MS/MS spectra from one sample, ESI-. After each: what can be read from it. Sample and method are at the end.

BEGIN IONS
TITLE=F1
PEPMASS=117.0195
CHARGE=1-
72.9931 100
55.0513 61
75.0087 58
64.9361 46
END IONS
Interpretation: Ion C4H5O4-, likely [M-H]- of C4H6O4; structure open. The spectrum may be mixed. It comes off at 24.8 min. CE 37.
Annotated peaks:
- 72.9931 = C2HO3-
- 75.0087 = C2H3O3-
Structure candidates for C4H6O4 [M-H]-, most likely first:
- 4-hydroxyoxetane-2-carboxylic acid, O=C(O)C1CC(O)O1 (0.15)
- 2,2-dihydroxy-3-oxobutanal, CC(=O)C(O)(O)C=O (0.07)
- Erythronolactone, O=C1OCC(O)C1O (0.04)
- 2-acetyloxyacetic acid, CC(=O)OCC(=O)O (0.03)
- other (0.71)

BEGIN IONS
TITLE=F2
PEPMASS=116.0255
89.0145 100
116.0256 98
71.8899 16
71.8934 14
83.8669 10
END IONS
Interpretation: Ion C6H2N3-, likely [M-H]- of C6H3N3; structure open. The spectrum may be mixed. It comes off at 25.0 min. CE 37.

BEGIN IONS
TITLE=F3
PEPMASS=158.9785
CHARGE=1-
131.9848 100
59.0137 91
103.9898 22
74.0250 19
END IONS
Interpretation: Reads as inorganic or metal-containing ion. This scan alone may not settle the call. It comes off at 25.1 min. CE 37.

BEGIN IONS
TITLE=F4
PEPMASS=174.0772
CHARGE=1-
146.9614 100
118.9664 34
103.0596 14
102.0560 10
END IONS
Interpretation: Best ion formula, uncertain: C7H12NO4-. Some main peaks are unassigned, so the spectrum may be mixed. It comes off at 26.2 min. CE 37.

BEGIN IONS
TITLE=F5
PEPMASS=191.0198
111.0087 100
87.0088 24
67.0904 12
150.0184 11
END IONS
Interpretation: Likely Citric acid, O=C(O)CC(O)(CC(=O)O)C(=O)O or a close isomer (C6H8O7, [M-H]-). It comes off at 31.8 min. CE 37.
Annotated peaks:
- 87.0088 = C3H3O3-
- 111.0087 = C5H3O3-
Structure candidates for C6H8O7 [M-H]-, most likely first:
- Citric acid, O=C(O)CC(O)(CC(=O)O)C(=O)O (0.48)
- 2-(dioxiran-3-ylmethyl)-2-hydroxybutanedioic acid, O=C(O)CC(O)(CC1OO1)C(=O)O (0.11)
- 4,5-dehydro-glucuronic acid, O=C(O)C1=C(O)C(O)C(O)C(O)O1 (0.04)
- other (0.37)

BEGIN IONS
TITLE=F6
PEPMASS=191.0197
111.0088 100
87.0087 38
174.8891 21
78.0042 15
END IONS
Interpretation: [M-H]- of C6H8O7; a weak lead is Citric acid, O=C(O)CC(O)(CC(=O)O)C(=O)O or something close to it. It comes off at 32.3 min. CE 37.
Annotated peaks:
- 87.0087 = C3H3O3-
- 111.0088 = C5H3O3-
Structure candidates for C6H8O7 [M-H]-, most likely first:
- Citric acid, O=C(O)CC(O)(CC(=O)O)C(=O)O (0.48)
- 2-(dioxiran-3-ylmethyl)-2-hydroxybutanedioic acid, O=C(O)CC(O)(CC1OO1)C(=O)O (0.09)
- Glucaro-1,4-lactone, O=C1OC(C(O)C(=O)O)C(O)C1O (0.04)
- other (0.39)

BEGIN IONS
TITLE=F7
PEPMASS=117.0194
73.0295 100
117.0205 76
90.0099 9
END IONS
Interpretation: Ion C4H5O4-, likely [M-H]- of C4H6O4; structure open. It comes off at 32.6 min. CE 37.
Annotated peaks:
- 73.0295 = C3H5O2-
- 117.0205 = precursor
Structure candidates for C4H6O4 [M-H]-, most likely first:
- Succinic acid, O=C(O)CCC(=O)O (0.08)
- CC(O)C(=O)C(=O)O (0.07)
- Methylmalonic acid, CC(C(=O)O)C(=O)O (0.04)
- other (0.81)

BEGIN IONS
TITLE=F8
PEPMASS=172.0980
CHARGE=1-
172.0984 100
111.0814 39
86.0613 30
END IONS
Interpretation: Ion C8H14NO3-, likely [M-H]- of C8H15NO3; structure open. This scan alone may not settle the call. It comes off at 32.8 min. CE 37.
Annotated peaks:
- 86.0613 = C4H8NO-
- 111.0814 = C7H11O-
- 172.0984 = precursor

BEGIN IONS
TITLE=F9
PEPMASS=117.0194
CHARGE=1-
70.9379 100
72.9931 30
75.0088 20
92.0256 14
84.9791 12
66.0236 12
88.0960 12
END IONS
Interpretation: The ion is C4H5O4-. Some main peaks are unassigned, so the spectrum may be mixed. It comes off at 32.9 min. CE 37.

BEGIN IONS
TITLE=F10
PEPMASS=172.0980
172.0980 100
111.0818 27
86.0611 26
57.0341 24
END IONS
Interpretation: Ion C8H14NO3-, likely [M-H]- of C8H15NO3; structure open. It comes off at 33.2 min. CE 37.
Annotated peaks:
- 57.0341 = C3H5O-
- 86.0611 = C4H8NO-
- 111.0818 = C7H11O-
- 172.0980 = precursor

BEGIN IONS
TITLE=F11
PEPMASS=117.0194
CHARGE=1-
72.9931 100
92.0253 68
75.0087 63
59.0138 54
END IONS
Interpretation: The ion is C4H5O4-. It comes off at 33.3 min. CE 37.
Annotated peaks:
- 59.0138 = C2H3O2-
- 72.9931 = C2HO3-
- 75.0087 = C2H3O3-
Structure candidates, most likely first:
- Threonic acid, O=C(O)C(O)C(O)CO as [M-H-H2O]- (0.30)
- 1-hydroxyethenyl 2-hydroxyacetate, C=C(O)OC(=O)CO as [M-H]- (0.05)
- 2-acetyloxyacetic acid, CC(=O)OCC(=O)O as [M-H]- (0.03)
- other (0.62)

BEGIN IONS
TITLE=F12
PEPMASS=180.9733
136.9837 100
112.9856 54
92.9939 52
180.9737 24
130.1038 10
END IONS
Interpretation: Reads as inorganic or metal-containing ion. It comes off at 34.0 min. CE 37.

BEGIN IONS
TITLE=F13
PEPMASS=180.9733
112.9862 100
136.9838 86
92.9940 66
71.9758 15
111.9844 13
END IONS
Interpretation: Reads as inorganic or metal-containing ion. It comes off at 34.4 min. CE 37.

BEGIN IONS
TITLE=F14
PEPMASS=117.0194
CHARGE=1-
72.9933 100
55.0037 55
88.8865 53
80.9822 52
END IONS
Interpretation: Ion C4H5O4-, likely [M-H]- of C4H6O4; structure open. Some main peaks are unassigned, so the spectrum may be mixed. It comes off at 39.6 min. CE 37.

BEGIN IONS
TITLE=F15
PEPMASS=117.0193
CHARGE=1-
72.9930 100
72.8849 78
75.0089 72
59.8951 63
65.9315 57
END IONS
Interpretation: Ion C4H5O4-, likely [M-H]- of C4H6O4; structure open. Some main peaks are unassigned, so the spectrum may be mixed. It comes off at 40.0 min. CE 37.

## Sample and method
Organism or sample type: Mus musculus
Instrument: Thermo Q Exactive Plus Orbitrap
Run details: time: 60 min after glutamine; genotype: GLS2 knockout; material: primary hepatocytes; treatment: 5 mM glutamine resupply after glutamine-free medium; chromatography: Other; HILICpak VT50 2D column (150 mm x 2.0 mm, 5 µm particle size, Shodex, Japan)
Study: GLS2KO vs WT mouse hepatocytes
